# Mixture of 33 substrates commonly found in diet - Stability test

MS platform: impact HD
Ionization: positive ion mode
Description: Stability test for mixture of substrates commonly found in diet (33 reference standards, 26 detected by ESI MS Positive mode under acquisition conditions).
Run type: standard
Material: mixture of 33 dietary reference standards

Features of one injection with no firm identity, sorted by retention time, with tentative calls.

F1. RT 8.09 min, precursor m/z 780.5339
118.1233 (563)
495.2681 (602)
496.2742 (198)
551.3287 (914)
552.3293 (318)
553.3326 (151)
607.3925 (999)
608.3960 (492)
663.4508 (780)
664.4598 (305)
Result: By mass alone: 118.1233 C6H16NO+.

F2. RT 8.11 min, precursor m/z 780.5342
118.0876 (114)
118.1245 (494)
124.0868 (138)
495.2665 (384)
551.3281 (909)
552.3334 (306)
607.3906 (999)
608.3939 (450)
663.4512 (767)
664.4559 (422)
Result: By mass alone: 118.0876 C5H12NO2+.

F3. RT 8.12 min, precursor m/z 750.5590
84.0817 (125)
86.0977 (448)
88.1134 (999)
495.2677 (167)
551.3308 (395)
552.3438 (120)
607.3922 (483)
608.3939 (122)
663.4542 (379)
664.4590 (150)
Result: By mass alone: 88.1134 C5H14N+, 86.0977 C5H12N+, 84.0817 C5H10N+.

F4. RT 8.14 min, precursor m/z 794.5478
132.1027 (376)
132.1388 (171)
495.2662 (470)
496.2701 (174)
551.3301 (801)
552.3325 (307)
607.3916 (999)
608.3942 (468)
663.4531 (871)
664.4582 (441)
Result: By mass alone: 132.1388 C7H18NO+.

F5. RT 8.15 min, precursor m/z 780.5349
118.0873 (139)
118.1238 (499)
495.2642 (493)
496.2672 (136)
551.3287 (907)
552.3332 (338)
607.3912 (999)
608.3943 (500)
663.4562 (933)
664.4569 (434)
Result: By mass alone: 118.1238 C6H16NO+, 118.0873 C5H12NO2+.

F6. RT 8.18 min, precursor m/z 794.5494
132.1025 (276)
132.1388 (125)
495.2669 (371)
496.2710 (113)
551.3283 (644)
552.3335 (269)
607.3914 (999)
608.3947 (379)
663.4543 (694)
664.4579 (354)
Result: By mass alone: 132.1388 C7H18NO+.

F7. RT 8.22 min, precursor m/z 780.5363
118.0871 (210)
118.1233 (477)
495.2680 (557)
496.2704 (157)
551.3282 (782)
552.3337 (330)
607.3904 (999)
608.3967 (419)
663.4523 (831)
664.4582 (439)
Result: By mass alone: 118.1233 C6H16NO+, 118.0871 C5H12NO2+.

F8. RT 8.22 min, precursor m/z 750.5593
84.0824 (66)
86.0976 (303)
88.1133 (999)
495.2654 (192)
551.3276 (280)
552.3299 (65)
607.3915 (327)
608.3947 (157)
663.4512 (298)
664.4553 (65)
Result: By mass alone: 88.1133 C5H14N+, 86.0976 C5H12N+, 84.0824 C5H10N+.

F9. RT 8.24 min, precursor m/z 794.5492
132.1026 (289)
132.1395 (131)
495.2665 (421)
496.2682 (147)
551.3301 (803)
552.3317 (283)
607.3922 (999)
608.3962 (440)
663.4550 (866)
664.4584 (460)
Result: By mass alone: 132.1395 C7H18NO+.

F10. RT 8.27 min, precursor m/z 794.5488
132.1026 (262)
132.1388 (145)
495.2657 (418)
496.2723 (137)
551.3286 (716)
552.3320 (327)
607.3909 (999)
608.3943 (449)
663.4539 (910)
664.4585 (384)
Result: By mass alone: 132.1388 C7H18NO+.

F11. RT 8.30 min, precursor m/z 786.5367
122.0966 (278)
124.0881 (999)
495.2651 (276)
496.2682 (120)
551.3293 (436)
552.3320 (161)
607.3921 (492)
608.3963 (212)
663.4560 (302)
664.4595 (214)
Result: By mass alone: 122.0966 C8H12N+.

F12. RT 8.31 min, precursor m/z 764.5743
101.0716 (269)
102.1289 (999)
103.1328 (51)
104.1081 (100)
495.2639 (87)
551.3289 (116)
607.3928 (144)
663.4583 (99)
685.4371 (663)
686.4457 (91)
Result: By mass alone: 104.1081 C5H14NO+, 102.1289 C6H16N+, 101.0716 C4H9N2O+.

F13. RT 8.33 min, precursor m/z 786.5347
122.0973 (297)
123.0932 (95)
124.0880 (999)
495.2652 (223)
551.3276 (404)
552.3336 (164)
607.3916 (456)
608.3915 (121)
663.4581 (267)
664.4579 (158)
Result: By mass alone: 123.0932 C7H11N2+, 122.0973 C8H12N+.

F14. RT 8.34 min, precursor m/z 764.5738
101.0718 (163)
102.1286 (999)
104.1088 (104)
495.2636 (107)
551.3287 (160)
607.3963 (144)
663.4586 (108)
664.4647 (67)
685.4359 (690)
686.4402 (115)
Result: By mass alone: 102.1286 C6H16N+, 101.0718 C4H9N2O+.

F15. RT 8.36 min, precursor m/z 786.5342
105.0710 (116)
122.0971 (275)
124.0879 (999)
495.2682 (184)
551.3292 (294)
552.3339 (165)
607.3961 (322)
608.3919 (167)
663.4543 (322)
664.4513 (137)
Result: By mass alone: 122.0971 C8H12N+, 105.0710 C8H9+.

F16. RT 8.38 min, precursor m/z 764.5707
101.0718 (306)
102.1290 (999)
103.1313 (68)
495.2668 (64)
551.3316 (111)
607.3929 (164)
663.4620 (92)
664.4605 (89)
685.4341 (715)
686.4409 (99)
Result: By mass alone: 102.1290 C6H16N+, 101.0718 C4H9N2O+.

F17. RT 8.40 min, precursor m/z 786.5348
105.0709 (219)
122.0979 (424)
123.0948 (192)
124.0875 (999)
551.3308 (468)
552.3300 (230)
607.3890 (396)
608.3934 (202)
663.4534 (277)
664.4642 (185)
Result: By mass alone: 122.0979 C8H12N+, 105.0709 C8H9+.

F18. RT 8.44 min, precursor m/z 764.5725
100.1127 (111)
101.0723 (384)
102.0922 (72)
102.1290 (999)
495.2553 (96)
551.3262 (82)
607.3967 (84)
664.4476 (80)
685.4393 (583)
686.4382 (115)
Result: By mass alone: 102.1290 C6H16N+, 101.0723 C4H9N2O+, 100.1127 C6H14N+.

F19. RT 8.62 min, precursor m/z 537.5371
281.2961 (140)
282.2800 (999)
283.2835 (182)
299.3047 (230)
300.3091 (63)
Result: [M+H]+ of C34H68N2O2; a weak lead is N-[2-(hexadecanoylamino)ethyl]hexadecanamide, CCCCCCCCCCCCCCCC(=O)NCCNC(=O)CCCCCCCCCCCCCCC or something close to it. A better scan would help confirm this.
Annotated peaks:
  281.2961: C18H37N2+
  282.2800: C18H36NO+
Possible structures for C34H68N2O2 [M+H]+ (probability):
  N-[2-(hexadecanoylamino)ethyl]hexadecanamide, CCCCCCCCCCCCCCCC(=O)NCCNC(=O)CCCCCCCCCCCCCCC, p=66%
  other, p=34%

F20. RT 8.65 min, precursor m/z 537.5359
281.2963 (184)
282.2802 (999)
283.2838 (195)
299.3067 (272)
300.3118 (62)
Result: [M+H]+ of C34H68N2O2; a weak lead is N-[2-(hexadecanoylamino)ethyl]hexadecanamide, CCCCCCCCCCCCCCCC(=O)NCCNC(=O)CCCCCCCCCCCCCCC or something close to it. Likely class: Fatty Acyls.
Annotated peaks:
  281.2963: C18H37N2+
  282.2802: C18H36NO+
  299.3067: C18H39N2O+
Possible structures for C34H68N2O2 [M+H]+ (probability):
  N-[2-(hexadecanoylamino)ethyl]hexadecanamide, CCCCCCCCCCCCCCCC(=O)NCCNC(=O)CCCCCCCCCCCCCCC, p=68%
  other, p=32%

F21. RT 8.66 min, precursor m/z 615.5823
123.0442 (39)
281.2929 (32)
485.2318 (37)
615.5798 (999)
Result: [M+Na]+ of C38H76N2O2; a weak lead is CCCCCCCCCCCCCCCCCC(=O)NCCNC(=O)CCCCCCCCCCCCCCCCC or something close to it.

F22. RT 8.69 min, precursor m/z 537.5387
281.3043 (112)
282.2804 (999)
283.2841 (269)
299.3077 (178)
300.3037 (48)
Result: [M+H]+ of C34H68N2O2; a weak lead is N-[2-(hexadecanoylamino)ethyl]hexadecanamide, CCCCCCCCCCCCCCCC(=O)NCCNC(=O)CCCCCCCCCCCCCCC or something close to it.
Annotated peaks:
  282.2804: C18H36NO+
  299.3077: C18H39N2O+
Possible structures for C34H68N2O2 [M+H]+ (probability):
  N-[2-(hexadecanoylamino)ethyl]hexadecanamide, CCCCCCCCCCCCCCCC(=O)NCCNC(=O)CCCCCCCCCCCCCCC, p=70%
  other, p=30%

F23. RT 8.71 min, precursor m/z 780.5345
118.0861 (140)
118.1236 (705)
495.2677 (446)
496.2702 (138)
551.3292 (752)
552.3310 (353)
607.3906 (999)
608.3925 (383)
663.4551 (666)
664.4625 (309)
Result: By mass alone: 118.1236 C6H16NO+, 118.0861 C5H12NO2+.

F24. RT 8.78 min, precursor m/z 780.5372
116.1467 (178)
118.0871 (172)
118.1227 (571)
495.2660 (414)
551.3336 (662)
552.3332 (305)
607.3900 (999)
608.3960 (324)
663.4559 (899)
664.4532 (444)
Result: By mass alone: 118.1227 C6H16NO+, 118.0871 C5H12NO2+.

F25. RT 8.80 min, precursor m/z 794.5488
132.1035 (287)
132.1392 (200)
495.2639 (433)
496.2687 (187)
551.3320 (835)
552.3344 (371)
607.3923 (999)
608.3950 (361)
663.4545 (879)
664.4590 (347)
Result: By mass alone: 132.1392 C7H18NO+, 132.1035 C6H14NO2+.

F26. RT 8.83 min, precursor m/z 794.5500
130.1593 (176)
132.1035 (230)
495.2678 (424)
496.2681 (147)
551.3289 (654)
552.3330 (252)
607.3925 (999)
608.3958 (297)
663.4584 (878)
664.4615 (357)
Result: By mass alone: 132.1035 C6H14NO2+, 130.1593 C8H20N+.

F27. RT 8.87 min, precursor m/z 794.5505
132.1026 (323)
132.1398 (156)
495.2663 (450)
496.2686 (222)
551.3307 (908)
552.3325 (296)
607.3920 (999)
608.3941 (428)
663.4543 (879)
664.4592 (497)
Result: By mass alone: 132.1398 C7H18NO+.

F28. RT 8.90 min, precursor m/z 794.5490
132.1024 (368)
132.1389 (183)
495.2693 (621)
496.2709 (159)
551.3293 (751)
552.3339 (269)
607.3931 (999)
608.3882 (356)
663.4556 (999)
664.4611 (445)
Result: By mass alone: 132.1389 C7H18NO+.

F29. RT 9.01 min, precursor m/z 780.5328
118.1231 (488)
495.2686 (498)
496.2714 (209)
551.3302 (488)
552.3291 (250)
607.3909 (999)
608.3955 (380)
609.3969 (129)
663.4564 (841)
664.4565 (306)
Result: By mass alone: 118.1231 C6H16NO+.

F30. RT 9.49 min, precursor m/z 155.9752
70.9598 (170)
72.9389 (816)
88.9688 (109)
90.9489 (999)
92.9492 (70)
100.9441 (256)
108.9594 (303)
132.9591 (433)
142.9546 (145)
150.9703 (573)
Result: Likely inorganic or metal-containing ion.

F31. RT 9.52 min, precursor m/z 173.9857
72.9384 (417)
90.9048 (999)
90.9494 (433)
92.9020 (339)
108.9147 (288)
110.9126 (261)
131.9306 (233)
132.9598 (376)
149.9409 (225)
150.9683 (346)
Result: Likely inorganic or metal-containing ion.

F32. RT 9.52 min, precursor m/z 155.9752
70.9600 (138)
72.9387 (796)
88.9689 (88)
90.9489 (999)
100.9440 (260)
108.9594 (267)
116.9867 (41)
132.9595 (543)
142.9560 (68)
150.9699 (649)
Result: Likely inorganic or metal-containing ion.

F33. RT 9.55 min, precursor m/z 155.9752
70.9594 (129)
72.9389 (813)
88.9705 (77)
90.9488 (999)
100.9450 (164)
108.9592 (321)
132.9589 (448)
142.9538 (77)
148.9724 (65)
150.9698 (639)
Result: Likely inorganic or metal-containing ion.

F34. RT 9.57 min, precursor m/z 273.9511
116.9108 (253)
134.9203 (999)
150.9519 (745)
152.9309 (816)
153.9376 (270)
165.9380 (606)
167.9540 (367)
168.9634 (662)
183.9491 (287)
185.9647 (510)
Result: Likely inorganic or metal-containing ion.
